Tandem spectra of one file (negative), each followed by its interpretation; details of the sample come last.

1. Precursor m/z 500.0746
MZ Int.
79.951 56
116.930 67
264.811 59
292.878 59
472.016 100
Reads as inorganic or metal-containing ion. Confidence 0.65. Elutes at 5.6 min. CE 30.

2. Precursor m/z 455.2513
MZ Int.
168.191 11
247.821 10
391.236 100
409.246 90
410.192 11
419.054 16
Losses from the precursor: CH2O2 to 409.246, CH2O2 + H2O to 391.236. Tentative formulas, best first: C20H39O11-, score 0.87. Under C20H39O11-: peaks explained: 409.246 C19H37O9-, 391.236 C19H35O8-. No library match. The spectrum may be mixed. Elutes at 5.6 min. CE 30.

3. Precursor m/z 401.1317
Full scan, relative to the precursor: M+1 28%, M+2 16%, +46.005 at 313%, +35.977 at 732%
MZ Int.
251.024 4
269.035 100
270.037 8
Tentative formulas, best first: C17H26N2O5PS-, score 0.35. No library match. Elutes at 5.7 min. CE 30.

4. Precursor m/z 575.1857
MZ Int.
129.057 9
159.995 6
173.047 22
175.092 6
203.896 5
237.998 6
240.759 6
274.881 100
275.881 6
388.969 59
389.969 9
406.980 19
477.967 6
No formula scored well. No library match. The spectrum may be mixed. Elutes at 5.7 min. CE 30.

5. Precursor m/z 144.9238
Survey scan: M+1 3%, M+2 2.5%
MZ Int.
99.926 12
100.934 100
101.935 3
Reads as inorganic or metal-containing ion. This scan alone may not settle the call. Confidence 0.78. Elutes at 5.7 min. CE 30.

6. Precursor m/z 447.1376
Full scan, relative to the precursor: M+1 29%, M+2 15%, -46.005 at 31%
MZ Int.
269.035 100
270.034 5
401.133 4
Tentative formulas, best first: C19H28ClN2O6S-, score 0.09. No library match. Elutes at 5.7 min. CE 30.

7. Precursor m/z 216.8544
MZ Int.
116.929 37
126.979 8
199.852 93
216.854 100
Reads as inorganic or metal-containing ion. This scan alone may not settle the call. Confidence 0.78. Elutes at 5.7 min. CE 30.

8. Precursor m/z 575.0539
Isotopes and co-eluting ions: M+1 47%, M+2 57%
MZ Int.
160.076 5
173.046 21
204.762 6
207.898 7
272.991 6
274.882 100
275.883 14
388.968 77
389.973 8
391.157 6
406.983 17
Reads as inorganic or metal-containing ion. Confidence 0.80. Elutes at 5.7 min. CE 30.

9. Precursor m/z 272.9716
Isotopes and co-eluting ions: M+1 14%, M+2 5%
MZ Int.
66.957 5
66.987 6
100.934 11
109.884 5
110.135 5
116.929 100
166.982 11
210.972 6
Reads as inorganic or metal-containing ion. Confidence 0.80. Elutes at 5.7 min. CE 30.

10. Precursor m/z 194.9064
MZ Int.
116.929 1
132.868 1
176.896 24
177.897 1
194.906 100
Reads as inorganic or metal-containing ion. Confidence 0.80. Elutes at 5.7 min. CE 30.

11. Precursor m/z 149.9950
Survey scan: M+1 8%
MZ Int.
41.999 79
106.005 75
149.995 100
Likely formula C5HN3O3 ([M-H]-, ion C5N3O3-). Elutes at 5.7 min. CE 30.

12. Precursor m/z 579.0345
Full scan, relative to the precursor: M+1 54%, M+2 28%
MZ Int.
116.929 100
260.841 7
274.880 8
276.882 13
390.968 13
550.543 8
Reads as inorganic or metal-containing ion. Confidence 0.80. Elutes at 5.7 min. CE 30.

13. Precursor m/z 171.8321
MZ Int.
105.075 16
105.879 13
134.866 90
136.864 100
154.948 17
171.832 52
Reads as inorganic or metal-containing ion. This scan alone may not settle the call. Confidence 0.78. Elutes at 5.7 min. CE 30.

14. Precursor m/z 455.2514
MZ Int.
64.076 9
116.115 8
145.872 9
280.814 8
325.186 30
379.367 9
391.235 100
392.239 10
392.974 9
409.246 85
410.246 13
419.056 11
Losses from the precursor: CH2O2 to 409.246, CH2O2 + H2O to 391.235. No formula scored well. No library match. The spectrum may be mixed. Elutes at 5.7 min. CE 30.

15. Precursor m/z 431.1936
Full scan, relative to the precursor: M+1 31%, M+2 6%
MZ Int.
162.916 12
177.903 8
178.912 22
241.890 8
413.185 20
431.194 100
Tentative composition C20H31O10-. This scan alone may not settle the call. Elutes at 5.7 min. CE 30.

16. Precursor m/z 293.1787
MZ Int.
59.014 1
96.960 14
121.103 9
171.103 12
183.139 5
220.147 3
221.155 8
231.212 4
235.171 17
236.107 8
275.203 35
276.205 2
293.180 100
Likely formula C14H30O4S ([M-H]-, ion C14H29O4S-). The spectrum may be mixed. Elutes at 5.7 min. CE 30.

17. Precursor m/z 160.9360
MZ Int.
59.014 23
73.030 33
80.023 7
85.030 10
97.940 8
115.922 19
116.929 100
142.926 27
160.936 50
Reads as inorganic or metal-containing ion. Confidence 0.80. The spectrum may be mixed. Elutes at 5.7 min. CE 30.

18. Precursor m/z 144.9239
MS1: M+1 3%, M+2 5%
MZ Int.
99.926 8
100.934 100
Reads as inorganic or metal-containing ion. This scan alone may not settle the call. Confidence 0.78. Elutes at 5.7 min. CE 30.

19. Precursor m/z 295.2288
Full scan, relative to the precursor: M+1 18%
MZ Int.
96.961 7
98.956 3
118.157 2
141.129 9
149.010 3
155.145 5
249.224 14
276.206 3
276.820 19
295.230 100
Tentative composition C18H31O3-. Elutes at 5.7 min. CE 30.

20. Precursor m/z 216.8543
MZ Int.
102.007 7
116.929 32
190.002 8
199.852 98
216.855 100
Reads as inorganic or metal-containing ion. Confidence 0.80. Elutes at 5.7 min. CE 30.

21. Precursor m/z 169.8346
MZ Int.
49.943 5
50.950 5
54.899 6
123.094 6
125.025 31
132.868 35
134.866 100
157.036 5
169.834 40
No formula scored well. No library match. Elutes at 5.8 min. CE 30.

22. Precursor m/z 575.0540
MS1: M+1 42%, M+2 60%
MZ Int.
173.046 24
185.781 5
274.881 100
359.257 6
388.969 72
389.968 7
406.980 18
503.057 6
Reads as inorganic or metal-containing ion. Confidence 0.80. Elutes at 5.8 min. CE 30.

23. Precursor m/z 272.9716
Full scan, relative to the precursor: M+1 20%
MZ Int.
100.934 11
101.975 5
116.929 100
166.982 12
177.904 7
Reads as inorganic or metal-containing ion. Confidence 0.80. Elutes at 5.8 min. CE 30.

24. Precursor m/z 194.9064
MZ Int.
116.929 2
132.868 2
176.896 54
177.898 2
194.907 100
Reads as inorganic or metal-containing ion. Confidence 0.80. Elutes at 5.8 min. CE 30.

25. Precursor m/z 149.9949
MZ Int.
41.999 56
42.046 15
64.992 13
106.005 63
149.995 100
Tentative composition C5N3O3-. Elutes at 5.8 min. CE 30.

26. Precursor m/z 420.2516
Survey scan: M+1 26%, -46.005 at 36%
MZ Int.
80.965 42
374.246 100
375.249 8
The ion is C22H34N3O5-. This scan alone may not settle the call. Confidence 0.96. Elutes at 5.8 min. CE 30.
Assigned peaks: 374.246 C21H32N3O3- (loss of CH2O2)

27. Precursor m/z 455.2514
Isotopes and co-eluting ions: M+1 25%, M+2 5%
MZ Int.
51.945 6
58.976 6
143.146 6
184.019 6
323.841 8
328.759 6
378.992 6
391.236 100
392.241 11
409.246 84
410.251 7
Losses from the precursor: CH2O2 to 409.246, CH2O2 + H2O to 391.236. Tentative formulas, best first: C20H39O11-, score 0.85. Under C20H39O11-: fragments: 409.246 C19H37O9-, 391.236 C19H35O8-. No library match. Elutes at 5.8 min. CE 30.

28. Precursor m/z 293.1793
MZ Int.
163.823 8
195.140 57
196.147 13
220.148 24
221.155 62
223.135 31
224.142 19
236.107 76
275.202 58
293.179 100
The ion is C14H29O4S-. This scan alone may not settle the call. The spectrum may be mixed. Elutes at 5.8 min. CE 30.

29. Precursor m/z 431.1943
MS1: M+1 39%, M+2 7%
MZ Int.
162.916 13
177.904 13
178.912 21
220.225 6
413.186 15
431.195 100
Tentative composition C20H31O10-. This scan alone may not settle the call. Elutes at 5.8 min. CE 30.

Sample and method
Instrument: Thermo Orbitrap Exploris 120
Preparation in this study: Milk culture extracted with methanol and methyl tert-butyl ether, filtered 0.22 um; reversed-phase UHPLC (HSS T3) on Orbitrap, full scan m/z 70-1050, positive and negative ESI; Compound Discoverer.
This injection: material: sterilized milk culture; treatment: thermophilic isolate inoculated, 55 C for 48 hours; method: negative ion mode; group: thermophile; strain: isolate BR2
Data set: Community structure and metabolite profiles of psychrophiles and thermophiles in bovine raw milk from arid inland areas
